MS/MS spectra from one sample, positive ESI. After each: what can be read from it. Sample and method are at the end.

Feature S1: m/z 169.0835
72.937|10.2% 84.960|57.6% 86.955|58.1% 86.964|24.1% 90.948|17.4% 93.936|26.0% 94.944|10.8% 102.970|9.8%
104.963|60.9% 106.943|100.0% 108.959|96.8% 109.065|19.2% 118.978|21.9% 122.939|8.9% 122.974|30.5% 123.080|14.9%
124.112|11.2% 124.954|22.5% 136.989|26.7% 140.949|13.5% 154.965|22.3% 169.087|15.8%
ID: Likely inorganic or metal-containing ion. tR 6.9 min.

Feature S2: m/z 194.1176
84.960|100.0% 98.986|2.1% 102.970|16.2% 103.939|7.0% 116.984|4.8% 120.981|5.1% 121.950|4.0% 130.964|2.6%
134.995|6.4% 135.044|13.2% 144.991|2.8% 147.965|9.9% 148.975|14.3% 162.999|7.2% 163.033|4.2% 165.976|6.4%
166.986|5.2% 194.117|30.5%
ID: Losses from the precursor: C3H9N to 135.044. Tentative composition C11H16NO2+. This spectrum alone may not be enough to confirm it. Much of the strong signal is not assigned to this ion. tR 6.9 min.

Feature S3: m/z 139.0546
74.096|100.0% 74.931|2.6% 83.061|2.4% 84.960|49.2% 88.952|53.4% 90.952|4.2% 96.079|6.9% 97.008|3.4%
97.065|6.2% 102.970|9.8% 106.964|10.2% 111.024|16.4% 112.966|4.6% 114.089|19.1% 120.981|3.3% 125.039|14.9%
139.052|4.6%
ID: Losses from the precursor: C2H4 to 111.024. No confident formula. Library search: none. tR 6.9 min.

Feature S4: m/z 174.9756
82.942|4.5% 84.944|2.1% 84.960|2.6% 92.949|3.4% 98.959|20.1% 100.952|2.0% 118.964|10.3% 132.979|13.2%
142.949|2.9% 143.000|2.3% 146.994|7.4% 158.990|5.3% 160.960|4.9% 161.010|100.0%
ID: Likely inorganic or metal-containing ion. tR 6.9 min.

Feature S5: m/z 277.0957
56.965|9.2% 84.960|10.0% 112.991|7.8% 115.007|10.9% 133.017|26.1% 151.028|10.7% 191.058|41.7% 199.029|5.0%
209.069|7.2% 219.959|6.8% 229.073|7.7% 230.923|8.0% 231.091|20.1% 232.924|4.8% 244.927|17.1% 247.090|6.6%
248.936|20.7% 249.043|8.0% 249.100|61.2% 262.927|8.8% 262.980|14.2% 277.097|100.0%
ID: Likely calcium adduct ion: CaC10H21O6+. tR 6.9 min.

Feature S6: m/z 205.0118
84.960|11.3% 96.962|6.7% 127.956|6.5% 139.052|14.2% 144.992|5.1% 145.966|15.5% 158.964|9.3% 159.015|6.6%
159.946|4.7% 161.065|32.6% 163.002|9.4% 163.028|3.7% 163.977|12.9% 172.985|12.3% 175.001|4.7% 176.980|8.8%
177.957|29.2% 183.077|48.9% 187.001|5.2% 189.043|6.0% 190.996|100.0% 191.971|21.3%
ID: Likely inorganic or metal-containing ion. A better scan would help confirm this. tR 6.9 min.

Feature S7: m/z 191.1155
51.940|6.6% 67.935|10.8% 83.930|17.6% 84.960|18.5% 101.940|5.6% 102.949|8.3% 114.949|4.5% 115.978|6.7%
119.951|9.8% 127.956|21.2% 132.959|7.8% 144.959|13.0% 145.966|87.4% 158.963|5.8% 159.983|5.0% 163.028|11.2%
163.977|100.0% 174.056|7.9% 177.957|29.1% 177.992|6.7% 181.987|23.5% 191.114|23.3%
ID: Likely inorganic or metal-containing ion. tR 6.9 min.

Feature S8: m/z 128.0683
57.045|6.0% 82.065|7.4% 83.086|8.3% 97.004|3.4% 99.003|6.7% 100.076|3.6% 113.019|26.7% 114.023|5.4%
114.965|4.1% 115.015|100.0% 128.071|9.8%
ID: The ion is C4H11NNaO2+. Another ion of the same compound would help confirm this. Much of the strong signal is not assigned to this ion. tR 6.9 min.

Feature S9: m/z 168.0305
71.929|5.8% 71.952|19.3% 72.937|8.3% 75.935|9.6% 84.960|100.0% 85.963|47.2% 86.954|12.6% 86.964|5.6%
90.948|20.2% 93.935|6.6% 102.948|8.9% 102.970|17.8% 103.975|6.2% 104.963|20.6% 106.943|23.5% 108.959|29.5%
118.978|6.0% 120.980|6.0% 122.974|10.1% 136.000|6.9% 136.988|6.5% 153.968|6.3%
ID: Likely inorganic or metal-containing ion. tR 6.9 min.

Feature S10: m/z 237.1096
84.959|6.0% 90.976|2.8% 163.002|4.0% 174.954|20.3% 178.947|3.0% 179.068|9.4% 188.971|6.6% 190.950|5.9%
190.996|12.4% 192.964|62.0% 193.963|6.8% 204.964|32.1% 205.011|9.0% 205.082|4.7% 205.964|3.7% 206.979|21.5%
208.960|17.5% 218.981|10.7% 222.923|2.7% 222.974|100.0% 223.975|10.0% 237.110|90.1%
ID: Likely inorganic or metal-containing ion. tR 6.9 min.

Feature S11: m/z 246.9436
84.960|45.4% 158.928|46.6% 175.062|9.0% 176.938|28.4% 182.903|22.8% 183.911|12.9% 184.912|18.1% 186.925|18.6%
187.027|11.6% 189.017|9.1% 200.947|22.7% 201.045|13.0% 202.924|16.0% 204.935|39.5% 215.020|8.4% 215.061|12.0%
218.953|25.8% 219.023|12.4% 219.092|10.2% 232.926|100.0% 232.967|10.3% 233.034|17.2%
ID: Likely inorganic or metal-containing ion. tR 7.0 min.

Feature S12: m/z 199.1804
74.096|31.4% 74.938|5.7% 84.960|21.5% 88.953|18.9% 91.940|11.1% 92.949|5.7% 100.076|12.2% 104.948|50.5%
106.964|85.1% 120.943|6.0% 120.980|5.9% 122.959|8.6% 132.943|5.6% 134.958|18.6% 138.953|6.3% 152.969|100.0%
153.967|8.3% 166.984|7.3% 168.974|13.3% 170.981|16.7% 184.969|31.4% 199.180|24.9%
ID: Likely inorganic or metal-containing ion. tR 7.0 min.

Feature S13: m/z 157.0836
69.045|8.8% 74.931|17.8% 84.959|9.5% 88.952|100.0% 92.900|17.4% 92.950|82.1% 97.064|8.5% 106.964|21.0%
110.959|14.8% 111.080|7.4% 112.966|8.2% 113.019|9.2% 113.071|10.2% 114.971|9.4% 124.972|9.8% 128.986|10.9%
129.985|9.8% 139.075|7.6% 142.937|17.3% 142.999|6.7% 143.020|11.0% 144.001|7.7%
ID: No confident formula. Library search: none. tR 7.0 min.

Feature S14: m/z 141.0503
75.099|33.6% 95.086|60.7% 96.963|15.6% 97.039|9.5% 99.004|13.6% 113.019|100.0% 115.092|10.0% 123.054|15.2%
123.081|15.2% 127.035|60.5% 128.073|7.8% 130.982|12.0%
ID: Losses from the precursor: C2H4 to 113.019, C3H6 to 99.004. No confident formula. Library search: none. tR 7.0 min.

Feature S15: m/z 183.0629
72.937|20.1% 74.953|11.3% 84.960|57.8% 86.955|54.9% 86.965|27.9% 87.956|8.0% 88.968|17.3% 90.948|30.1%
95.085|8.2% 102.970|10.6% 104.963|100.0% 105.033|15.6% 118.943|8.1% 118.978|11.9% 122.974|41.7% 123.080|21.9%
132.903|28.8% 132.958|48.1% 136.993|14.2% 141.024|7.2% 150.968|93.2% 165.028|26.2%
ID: Likely inorganic or metal-containing ion. tR 7.0 min.

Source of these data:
Source: Mus musculus
Mass spectrometer: Q Exactive HF
Study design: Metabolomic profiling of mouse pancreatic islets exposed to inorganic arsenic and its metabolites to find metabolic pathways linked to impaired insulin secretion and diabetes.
Material: pancreatic islets
Dataset: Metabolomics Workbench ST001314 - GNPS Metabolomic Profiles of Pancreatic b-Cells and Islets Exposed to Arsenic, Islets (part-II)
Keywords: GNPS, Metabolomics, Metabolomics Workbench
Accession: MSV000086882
